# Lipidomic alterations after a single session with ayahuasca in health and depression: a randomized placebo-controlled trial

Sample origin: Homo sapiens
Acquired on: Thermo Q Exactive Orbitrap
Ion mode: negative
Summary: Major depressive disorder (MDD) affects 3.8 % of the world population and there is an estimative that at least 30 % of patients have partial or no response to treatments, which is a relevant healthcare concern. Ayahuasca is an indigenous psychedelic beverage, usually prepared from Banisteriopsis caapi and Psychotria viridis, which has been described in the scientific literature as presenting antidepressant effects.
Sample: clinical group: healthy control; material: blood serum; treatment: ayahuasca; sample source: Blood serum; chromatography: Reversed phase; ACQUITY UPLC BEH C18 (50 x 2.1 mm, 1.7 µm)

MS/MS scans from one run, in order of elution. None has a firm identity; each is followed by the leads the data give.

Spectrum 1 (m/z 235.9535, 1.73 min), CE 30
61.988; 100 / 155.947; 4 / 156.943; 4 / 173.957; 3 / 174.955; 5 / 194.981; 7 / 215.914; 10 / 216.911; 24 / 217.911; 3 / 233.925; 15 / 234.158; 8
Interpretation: Reads as inorganic or metal-containing ion.

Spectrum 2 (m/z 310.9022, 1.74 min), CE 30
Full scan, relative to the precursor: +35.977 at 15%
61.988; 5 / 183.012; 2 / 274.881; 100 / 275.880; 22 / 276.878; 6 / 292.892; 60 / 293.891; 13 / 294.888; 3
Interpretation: Reads as inorganic or metal-containing ion.

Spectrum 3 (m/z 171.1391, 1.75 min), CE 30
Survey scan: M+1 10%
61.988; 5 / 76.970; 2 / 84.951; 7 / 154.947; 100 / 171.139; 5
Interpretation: Likely formula C10H20O2 ([M-H]-, ion C10H19O2-). Some main peaks are unassigned, so the spectrum may be mixed.

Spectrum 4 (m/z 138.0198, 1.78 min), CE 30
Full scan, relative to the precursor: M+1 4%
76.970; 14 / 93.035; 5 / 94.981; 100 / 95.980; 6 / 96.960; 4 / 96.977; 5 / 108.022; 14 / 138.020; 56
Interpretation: Composition C6H4NO3-; not identified further. Some main peaks are unassigned, so the spectrum may be mixed.

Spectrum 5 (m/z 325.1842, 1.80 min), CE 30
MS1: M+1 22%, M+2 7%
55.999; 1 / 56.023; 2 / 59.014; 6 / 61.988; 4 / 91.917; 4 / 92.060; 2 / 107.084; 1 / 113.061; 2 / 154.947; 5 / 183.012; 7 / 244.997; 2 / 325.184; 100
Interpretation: Tentative composition C18H29O3S-.

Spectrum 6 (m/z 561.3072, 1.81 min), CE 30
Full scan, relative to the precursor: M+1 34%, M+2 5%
59.014; 100 C2H3O2- / 60.017; 3 / 61.988; 6
Interpretation: Tentative composition C31H45O9-.

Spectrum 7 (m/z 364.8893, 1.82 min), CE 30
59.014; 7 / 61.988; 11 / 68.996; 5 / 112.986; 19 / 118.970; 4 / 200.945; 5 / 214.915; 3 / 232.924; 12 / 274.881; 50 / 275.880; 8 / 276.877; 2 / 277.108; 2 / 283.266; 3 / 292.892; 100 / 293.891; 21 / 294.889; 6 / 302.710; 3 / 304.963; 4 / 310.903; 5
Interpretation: Reads as inorganic or metal-containing ion.

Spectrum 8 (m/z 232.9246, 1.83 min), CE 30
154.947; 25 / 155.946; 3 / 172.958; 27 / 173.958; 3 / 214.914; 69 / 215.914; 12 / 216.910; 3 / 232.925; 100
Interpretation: Reads as inorganic or metal-containing ion.
